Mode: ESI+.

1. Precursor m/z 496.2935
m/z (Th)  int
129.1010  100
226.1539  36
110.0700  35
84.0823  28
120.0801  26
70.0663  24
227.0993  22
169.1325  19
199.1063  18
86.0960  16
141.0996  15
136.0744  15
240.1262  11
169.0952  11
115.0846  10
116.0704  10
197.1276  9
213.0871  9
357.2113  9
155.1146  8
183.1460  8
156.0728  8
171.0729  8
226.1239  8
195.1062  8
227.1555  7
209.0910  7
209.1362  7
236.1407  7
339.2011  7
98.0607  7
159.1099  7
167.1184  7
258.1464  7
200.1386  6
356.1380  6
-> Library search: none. No confident formula. Fragments with one fitting formula: 116.0704 C5H10NO2+, 98.0607 C5H8NO+, 86.0960 C5H12N+, 70.0663 C4H8N+. Possible markers: 86.0960 (leucine or isoleucine immonium), 70.0663 (proline immonium). It comes off at 3.7 min.

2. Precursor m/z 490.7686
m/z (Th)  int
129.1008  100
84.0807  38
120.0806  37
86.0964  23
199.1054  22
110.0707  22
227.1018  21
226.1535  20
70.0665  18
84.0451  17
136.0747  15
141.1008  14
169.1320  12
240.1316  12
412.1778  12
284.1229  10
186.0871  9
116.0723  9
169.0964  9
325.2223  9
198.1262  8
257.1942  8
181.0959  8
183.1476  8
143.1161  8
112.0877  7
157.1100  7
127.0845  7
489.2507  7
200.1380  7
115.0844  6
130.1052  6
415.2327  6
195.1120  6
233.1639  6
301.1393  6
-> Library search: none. No confident formula. Fragments with one fitting formula: 120.0806 C8H10N+, 86.0964 C5H12N+, 84.0807 C5H10N+, 84.0451 C4H6NO+. Possible markers: 120.0806 (phenylalanine immonium), 86.0964 (leucine or isoleucine immonium), 84.0807 (lysine or pipecolate immonium). It comes off at 3.7 min.

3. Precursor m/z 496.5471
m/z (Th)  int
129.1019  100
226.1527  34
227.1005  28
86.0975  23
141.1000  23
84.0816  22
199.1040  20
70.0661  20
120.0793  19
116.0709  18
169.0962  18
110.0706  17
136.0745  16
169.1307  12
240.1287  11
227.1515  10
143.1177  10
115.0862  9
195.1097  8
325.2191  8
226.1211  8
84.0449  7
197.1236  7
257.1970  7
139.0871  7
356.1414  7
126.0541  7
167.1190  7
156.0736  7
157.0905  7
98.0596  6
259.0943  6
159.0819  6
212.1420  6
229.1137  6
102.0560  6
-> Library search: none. No confident formula. Fragments with one fitting formula: 167.1190 C9H15N2O+, 116.0709 C5H10NO2+, 115.0862 C5H11N2O+, 102.0560 C4H8NO2+, 86.0975 C5H12N+, 84.0816 C5H10N+, 84.0449 C4H6NO+, 70.0661 C4H8N+. Possible markers: 86.0975 (leucine or isoleucine immonium), 84.0816 (lysine or pipecolate immonium), 70.0661 (proline immonium). It comes off at 3.7 min.

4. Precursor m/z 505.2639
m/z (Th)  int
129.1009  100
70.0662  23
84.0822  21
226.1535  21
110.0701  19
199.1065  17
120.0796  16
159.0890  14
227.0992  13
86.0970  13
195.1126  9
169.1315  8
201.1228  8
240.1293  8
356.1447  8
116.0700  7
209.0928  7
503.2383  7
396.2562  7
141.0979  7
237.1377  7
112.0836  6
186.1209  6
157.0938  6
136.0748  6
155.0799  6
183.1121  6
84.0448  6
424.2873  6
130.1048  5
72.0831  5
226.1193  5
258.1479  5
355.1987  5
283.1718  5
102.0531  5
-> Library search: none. No confident formula. Fragments with one fitting formula: 116.0700 C5H10NO2+, 86.0970 C5H12N+, 84.0448 C4H6NO+, 70.0662 C4H8N+. Possible markers: 70.0662 (proline immonium). It comes off at 3.6 min.

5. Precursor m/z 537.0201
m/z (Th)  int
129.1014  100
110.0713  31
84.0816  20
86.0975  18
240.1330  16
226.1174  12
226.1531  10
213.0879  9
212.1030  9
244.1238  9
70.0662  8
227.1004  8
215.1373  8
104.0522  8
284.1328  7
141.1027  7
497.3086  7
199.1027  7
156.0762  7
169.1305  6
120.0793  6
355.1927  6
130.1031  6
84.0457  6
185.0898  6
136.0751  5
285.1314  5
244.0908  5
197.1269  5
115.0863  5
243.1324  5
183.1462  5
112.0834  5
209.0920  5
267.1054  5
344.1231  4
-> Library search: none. No confident formula. Fragments with one fitting formula: 115.0863 C5H11N2O+, 86.0975 C5H12N+, 84.0816 C5H10N+, 70.0662 C4H8N+. Possible markers: 86.0975 (leucine or isoleucine immonium), 84.0816 (lysine or pipecolate immonium). It comes off at 3.6 min.

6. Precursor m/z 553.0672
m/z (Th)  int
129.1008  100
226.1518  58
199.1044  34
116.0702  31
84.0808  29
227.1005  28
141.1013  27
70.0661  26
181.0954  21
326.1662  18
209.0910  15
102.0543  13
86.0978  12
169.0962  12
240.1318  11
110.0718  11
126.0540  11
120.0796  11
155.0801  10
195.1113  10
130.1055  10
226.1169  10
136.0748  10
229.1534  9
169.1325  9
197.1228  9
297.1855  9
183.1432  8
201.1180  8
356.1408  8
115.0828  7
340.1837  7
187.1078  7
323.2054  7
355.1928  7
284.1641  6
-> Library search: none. No confident formula. Fragments with one fitting formula: 116.0702 C5H10NO2+, 102.0543 C4H8NO2+, 84.0808 C5H10N+, 70.0661 C4H8N+. Possible markers: 84.0808 (lysine or pipecolate immonium), 70.0661 (proline immonium). It comes off at 3.7 min.

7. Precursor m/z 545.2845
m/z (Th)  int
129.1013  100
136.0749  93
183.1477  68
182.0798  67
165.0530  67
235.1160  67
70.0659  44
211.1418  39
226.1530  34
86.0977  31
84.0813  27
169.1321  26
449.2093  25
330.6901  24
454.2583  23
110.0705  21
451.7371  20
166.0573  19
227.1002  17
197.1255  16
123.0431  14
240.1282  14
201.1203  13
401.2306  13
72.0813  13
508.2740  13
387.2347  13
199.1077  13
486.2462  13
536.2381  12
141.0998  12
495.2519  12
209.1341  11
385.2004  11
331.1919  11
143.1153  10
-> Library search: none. No confident formula. Fragments with one fitting formula: 86.0977 C5H12N+, 84.0813 C5H10N+, 72.0813 C4H10N+, 70.0659 C4H8N+. Possible markers: 86.0977 (leucine or isoleucine immonium), 84.0813 (lysine or pipecolate immonium), 70.0659 (proline immonium). It comes off at 3.6 min.

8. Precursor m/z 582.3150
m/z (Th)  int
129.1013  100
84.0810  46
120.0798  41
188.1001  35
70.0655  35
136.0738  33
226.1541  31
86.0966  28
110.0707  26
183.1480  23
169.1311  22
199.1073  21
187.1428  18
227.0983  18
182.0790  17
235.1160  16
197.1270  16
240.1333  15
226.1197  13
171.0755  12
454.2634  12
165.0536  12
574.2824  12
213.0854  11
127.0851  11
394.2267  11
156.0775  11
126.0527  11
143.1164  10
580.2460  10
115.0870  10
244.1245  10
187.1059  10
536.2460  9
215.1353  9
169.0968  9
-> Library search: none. No confident formula. Fragments with one fitting formula: 115.0870 C5H11N2O+, 86.0966 C5H12N+, 84.0810 C5H10N+, 70.0655 C4H8N+. Possible markers: 86.0966 (leucine or isoleucine immonium), 84.0810 (lysine or pipecolate immonium), 70.0655 (proline immonium). It comes off at 3.7 min.

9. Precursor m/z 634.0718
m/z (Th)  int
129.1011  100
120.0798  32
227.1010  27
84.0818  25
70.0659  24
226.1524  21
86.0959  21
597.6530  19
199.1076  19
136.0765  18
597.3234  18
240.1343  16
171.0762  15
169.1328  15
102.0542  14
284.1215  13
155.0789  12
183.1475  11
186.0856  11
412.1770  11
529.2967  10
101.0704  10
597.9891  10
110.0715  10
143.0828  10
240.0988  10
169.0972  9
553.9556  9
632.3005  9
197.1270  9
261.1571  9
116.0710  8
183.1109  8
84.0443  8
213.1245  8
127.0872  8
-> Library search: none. No confident formula. Fragments with one fitting formula: 136.0765 C8H10NO+, 127.0872 C6H11N2O+, 116.0710 C5H10NO2+, 102.0542 C4H8NO2+, 101.0704 C4H9N2O+, 86.0959 C5H12N+, 84.0818 C5H10N+, 84.0443 C4H6NO+, 70.0659 C4H8N+. Possible markers: 136.0765 (tyrosine immonium), 86.0959 (leucine or isoleucine immonium), 84.0818 (lysine or pipecolate immonium). It comes off at 3.8 min.

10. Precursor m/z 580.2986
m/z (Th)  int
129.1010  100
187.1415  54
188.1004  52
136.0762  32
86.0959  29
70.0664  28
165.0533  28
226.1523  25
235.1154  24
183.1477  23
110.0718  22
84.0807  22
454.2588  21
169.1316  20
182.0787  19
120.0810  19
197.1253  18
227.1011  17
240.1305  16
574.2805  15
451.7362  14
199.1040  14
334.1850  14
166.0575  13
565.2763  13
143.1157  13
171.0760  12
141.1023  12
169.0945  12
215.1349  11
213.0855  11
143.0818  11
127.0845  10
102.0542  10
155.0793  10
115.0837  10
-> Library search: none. No confident formula. Fragments with one fitting formula: 120.0810 C8H10N+, 102.0542 C4H8NO2+, 86.0959 C5H12N+, 84.0807 C5H10N+, 70.0664 C4H8N+. Possible markers: 120.0810 (phenylalanine immonium), 86.0959 (leucine or isoleucine immonium), 84.0807 (lysine or pipecolate immonium). It comes off at 3.7 min.

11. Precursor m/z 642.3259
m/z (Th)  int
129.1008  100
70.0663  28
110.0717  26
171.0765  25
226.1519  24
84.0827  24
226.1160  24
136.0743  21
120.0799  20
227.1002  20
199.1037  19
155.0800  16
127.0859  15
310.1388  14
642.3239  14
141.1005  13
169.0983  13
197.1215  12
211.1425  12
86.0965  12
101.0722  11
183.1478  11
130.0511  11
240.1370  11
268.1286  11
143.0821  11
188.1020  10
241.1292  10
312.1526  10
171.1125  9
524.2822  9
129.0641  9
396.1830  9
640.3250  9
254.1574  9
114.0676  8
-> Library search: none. No confident formula. Fragments with one fitting formula: 101.0722 C4H9N2O+, 86.0965 C5H12N+, 70.0663 C4H8N+. Possible markers: 70.0663 (proline immonium). It comes off at 3.6 min.

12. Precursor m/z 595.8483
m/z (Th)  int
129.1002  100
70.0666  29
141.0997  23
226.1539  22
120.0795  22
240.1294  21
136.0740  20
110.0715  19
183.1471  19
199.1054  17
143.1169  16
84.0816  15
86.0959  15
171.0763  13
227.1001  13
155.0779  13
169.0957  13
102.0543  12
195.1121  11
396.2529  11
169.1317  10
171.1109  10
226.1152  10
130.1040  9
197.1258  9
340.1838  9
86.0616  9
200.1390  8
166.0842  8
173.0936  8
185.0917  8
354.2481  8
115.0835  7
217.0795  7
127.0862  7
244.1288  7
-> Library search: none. No confident formula. Fragments with one fitting formula: 102.0543 C4H8NO2+, 86.0959 C5H12N+, 84.0816 C5H10N+. Possible markers: 86.0959 (leucine or isoleucine immonium), 84.0816 (lysine or pipecolate immonium). It comes off at 3.7 min.

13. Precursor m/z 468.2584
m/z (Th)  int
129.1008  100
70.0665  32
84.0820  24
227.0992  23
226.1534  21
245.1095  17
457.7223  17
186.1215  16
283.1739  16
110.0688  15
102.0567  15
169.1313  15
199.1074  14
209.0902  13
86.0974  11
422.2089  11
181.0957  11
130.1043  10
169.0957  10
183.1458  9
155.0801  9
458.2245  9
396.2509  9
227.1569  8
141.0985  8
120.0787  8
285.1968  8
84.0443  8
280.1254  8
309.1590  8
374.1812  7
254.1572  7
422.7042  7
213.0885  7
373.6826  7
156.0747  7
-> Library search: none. No confident formula. Fragments with one fitting formula: 86.0974 C5H12N+, 84.0820 C5H10N+, 84.0443 C4H6NO+. Possible markers: 84.0820 (lysine or pipecolate immonium). It comes off at 3.7 min.

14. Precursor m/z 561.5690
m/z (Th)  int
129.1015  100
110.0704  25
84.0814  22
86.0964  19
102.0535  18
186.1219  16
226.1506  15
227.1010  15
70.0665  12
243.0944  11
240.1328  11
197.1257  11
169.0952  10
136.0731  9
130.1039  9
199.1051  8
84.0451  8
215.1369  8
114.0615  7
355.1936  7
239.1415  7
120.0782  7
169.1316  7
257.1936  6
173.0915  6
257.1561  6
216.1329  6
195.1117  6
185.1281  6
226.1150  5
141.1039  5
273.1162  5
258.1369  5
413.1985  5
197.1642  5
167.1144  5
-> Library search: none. Formula candidates: C37H73N2O+ (29% of fragment height). Fragments with one fitting formula: 86.0964 C5H12N+, 84.0814 C5H10N+, 84.0451 C4H6NO+. Possible markers: 86.0964 (leucine or isoleucine immonium), 84.0814 (lysine or pipecolate immonium). It comes off at 3.7 min.

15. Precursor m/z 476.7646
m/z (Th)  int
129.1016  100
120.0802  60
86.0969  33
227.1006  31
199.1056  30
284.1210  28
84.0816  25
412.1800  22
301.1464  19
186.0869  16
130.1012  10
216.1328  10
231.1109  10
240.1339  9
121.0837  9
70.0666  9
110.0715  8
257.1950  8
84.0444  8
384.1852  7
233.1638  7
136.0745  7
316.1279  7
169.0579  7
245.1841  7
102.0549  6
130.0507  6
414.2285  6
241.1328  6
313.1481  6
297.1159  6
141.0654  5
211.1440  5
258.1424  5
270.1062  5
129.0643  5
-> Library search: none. No confident formula. Fragments with one fitting formula: 141.0654 C6H9N2O2+, 102.0549 C4H8NO2+, 86.0969 C5H12N+, 84.0816 C5H10N+, 84.0444 C4H6NO+. Possible markers: 86.0969 (leucine or isoleucine immonium), 84.0816 (lysine or pipecolate immonium). It comes off at 3.8 min.

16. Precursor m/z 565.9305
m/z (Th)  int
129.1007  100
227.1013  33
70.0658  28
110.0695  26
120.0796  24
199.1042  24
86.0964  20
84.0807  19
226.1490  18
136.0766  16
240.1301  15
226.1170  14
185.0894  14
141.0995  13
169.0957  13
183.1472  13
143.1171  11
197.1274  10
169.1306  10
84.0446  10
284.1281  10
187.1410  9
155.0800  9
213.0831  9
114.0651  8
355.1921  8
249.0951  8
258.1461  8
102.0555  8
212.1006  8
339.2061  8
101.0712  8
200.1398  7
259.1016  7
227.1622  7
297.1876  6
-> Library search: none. No confident formula. Fragments with one fitting formula: 136.0766 C8H10NO+, 114.0651 C4H8N3O+, 102.0555 C4H8NO2+, 101.0712 C4H9N2O+, 86.0964 C5H12N+, 84.0807 C5H10N+, 84.0446 C4H6NO+, 70.0658 C4H8N+. Possible markers: 136.0766 (tyrosine immonium), 86.0964 (leucine or isoleucine immonium), 84.0807 (lysine or pipecolate immonium). It comes off at 3.7 min.

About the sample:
Source given for the study: food metagenome
Instrument: maXis
Material: broiler chicken
Food type: Chicken_NS_as_to_part_roasted_broiled_or_baked_NS_as_to_skin_eaten
Setting: food
Extract: ethanol
Method: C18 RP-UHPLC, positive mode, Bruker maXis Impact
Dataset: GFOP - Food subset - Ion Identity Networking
